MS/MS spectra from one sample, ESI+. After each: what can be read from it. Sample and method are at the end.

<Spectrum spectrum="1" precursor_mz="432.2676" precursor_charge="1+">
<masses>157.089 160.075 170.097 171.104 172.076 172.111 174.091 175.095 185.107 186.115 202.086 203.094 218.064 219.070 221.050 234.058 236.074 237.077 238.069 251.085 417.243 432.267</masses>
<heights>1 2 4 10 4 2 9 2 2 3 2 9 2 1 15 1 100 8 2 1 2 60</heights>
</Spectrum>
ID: Likely formula C24H37N3O2S ([M+H]+, ion C24H38N3O2S+). Class: Naphthalenes. (p = 0.89). Retention time: 39.5 min.
Fragment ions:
- m/z 432.267 precursor
- m/z 172.076 C11H10NO+
- m/z 170.097 C12H12N+
Ranked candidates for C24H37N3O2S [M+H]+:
- CCCCCCCCCCCC=NNS(=O)(=O)c1cccc2c(N(C)C)cccc12 (in silico) (0.19)
- something else (0.81)

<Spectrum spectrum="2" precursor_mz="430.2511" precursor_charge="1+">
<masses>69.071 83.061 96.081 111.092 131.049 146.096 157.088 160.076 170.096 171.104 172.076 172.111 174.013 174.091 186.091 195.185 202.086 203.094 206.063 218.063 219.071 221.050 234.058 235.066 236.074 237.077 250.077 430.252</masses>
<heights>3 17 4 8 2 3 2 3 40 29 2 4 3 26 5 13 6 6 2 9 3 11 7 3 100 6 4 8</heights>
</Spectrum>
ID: Best ion formula, uncertain: C24H36N3O2S+. (p = 0.65). Retention time: 39.7 min.
Fragment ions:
- m/z 430.252 precursor
- m/z 218.063 C12H12NOS+
- m/z 202.086 C12H12NO2+
- m/z 195.185 C12H23N2+
- m/z 186.091 C12H12NO+
- m/z 170.096 C12H12N+
- m/z 111.092 C6H11N2+
- m/z 96.081 C6H10N+
- m/z 83.061 C4H7N2+

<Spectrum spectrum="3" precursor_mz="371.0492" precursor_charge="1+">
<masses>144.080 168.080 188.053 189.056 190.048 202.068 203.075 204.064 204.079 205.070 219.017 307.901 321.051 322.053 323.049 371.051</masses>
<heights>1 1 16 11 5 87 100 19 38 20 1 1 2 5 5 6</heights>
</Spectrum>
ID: Tentative formulas, best first: C12H16N2NaO8S+, score 0.14. Retention time: 40.0 min.

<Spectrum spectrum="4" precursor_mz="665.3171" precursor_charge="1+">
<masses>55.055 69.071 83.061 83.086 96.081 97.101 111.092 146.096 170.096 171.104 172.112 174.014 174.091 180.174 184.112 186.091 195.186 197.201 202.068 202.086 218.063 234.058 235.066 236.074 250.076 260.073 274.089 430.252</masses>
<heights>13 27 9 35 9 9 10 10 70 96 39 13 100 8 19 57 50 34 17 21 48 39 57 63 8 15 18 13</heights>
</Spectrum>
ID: Small ions: 97.101 C7H13+, 83.086 C6H11+, 69.071 C5H9+, 55.055 C4H7+. Retention time: 40.6 min.

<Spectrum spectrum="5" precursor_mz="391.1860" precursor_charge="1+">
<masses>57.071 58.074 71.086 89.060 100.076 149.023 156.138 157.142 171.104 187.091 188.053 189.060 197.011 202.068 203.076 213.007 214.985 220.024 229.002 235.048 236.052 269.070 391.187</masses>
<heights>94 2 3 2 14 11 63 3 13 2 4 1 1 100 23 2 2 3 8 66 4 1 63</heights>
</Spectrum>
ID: Likely metal adduct ion. (p = 0.58). Retention time: 41.1 min.

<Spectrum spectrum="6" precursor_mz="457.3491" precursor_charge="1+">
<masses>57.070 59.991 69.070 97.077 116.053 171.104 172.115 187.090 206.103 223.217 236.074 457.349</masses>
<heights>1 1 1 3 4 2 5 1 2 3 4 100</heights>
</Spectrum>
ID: Small ions: 69.070 C5H9+, 57.070 C4H9+. Retention time: 41.3 min.

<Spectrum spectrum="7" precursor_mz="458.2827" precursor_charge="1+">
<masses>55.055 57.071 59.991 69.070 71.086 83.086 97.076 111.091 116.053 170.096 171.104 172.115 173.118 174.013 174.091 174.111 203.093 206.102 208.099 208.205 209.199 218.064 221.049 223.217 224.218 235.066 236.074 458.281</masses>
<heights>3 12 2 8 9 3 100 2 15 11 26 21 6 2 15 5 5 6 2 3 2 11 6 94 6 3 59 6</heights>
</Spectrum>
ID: Small ions: 71.086 C5H11+, 69.070 C5H9+, 57.071 C4H9+. Retention time: 41.8 min.

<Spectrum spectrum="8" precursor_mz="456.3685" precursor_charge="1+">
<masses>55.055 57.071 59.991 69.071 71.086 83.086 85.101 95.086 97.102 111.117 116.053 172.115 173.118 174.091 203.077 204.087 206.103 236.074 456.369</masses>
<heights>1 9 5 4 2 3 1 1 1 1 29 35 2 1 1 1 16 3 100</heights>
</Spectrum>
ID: Best ion formula, uncertain: C27H54NS2+. (p = 0.66). Retention time: 42.0 min.
Fragment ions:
- m/z 456.369 precursor
- m/z 206.103 C9H20NS2+
- m/z 204.087 C9H18NS2+
- m/z 172.115 C9H18NS+
- m/z 116.053 C5H10NS+
- m/z 83.086 C6H11+
- m/z 71.086 C5H11+
- m/z 69.071 C5H9+
- m/z 59.991 CH2NS+
- m/z 57.071 C4H9+
Ranked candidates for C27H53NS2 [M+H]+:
- CCCCCCCCC=CCCCCCCCCSC(=S)N(CCCC)CCCC (in silico) (0.15)
- something else (0.85)

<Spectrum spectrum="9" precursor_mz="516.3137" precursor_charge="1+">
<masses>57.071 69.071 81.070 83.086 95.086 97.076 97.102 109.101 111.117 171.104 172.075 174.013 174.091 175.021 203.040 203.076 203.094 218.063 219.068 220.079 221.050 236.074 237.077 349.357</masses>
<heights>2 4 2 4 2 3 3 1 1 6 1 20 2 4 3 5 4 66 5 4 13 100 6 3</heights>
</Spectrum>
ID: Tentative formulas, best first: C30H46NO4S+, score 0.24. Retention time: 42.6 min.

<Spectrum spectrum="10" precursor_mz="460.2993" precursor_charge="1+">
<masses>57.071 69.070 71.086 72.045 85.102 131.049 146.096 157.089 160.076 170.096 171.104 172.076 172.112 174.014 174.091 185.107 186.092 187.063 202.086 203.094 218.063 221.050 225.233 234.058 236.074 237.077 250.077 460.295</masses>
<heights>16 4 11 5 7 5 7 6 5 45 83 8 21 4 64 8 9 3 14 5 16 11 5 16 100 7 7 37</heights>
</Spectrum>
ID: Best ion formula, uncertain: C26H42N3O2S+. (p = 0.54). Retention time: 42.7 min.
Fragment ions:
- m/z 225.233 C14H29N2+
- m/z 218.063 C12H12NOS+
- m/z 202.086 C12H12NO2+
- m/z 186.092 C12H12NO+
- m/z 185.107 C12H13N2+
- m/z 172.112 C12H14N+
- m/z 172.076 C11H10NO+
- m/z 170.096 C12H12N+
- m/z 160.076 C10H10NO+
- m/z 146.096 C10H12N+
- m/z 131.049 C9H7O+
- m/z 85.102 C6H13+
- m/z 72.045 C3H6NO+
- m/z 71.086 C5H11+
- m/z 69.070 C5H9+
- m/z 57.071 C4H9+
Ranked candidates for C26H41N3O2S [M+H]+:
- CCCCCCCCCCCCCC=NNS(=O)(=O)c1cccc2c(N(C)C)cccc12 (0.24)
- something else (0.76)

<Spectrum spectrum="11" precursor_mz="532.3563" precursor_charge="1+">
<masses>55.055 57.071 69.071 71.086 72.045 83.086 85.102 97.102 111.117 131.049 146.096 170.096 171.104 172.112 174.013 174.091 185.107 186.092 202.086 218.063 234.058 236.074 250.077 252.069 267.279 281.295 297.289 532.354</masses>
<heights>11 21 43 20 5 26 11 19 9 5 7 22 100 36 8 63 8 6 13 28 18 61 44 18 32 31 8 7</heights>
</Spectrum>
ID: Best ion formula, uncertain: C30H50N3O3S+. (p = 0.65). Retention time: 42.9 min.
Fragment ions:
- m/z 532.354 precursor
- m/z 297.289 C18H37N2O+
- m/z 281.295 C18H37N2+
- m/z 267.279 C17H35N2+
- m/z 234.058 C12H12NO2S+
- m/z 218.063 C12H12NOS+
- m/z 202.086 C12H12NO2+
- m/z 186.092 C12H12NO+
- m/z 185.107 C12H13N2+
- m/z 172.112 C12H14N+
- m/z 170.096 C12H12N+
- m/z 146.096 C10H12N+
- m/z 131.049 C9H7O+
- m/z 111.117 C8H15+
- m/z 97.102 C7H13+
- m/z 85.102 C6H13+
- m/z 83.086 C6H11+
- m/z 72.045 C3H6NO+
- m/z 71.086 C5H11+
- m/z 69.071 C5H9+
- m/z 57.071 C4H9+
- m/z 55.055 C4H7+

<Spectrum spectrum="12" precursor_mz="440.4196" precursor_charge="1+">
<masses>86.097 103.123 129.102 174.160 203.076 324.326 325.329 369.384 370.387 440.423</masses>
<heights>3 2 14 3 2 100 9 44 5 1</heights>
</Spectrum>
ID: Tentative formulas, best first: C26H54N3O2+, score 0.58. The first would be C26H53N3O2 as [M+H]+. If C26H54N3O2+: peaks explained: 369.384 C23H49N2O+, 324.326 C21H42NO+, 129.102 C6H13N2O+. Retention time: 45.0 min.

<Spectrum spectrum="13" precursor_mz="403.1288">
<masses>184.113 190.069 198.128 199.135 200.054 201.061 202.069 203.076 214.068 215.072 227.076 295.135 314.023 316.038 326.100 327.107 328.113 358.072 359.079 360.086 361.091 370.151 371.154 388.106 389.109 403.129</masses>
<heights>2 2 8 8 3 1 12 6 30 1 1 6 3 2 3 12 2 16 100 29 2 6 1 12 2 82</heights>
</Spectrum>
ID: Best ion formula, uncertain: C24H23N2S2+. (p = 0.59). Retention time: 45.0 min.
Fragment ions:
- m/z 403.129 precursor
- m/z 358.072 C22H16NS2+
- m/z 214.068 C13H12NS+
- m/z 202.069 C12H12NS+
- m/z 198.128 C14H16N+

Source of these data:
Source given for the study: environmental samples
Study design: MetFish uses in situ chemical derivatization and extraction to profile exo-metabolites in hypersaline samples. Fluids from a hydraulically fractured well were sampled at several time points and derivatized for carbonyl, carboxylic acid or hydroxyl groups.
Method: carbonyl derivatization
Project: MetFish: A Metabolomics Platform for Studying Microbial Communities in Chemically Extreme Environments
Tags: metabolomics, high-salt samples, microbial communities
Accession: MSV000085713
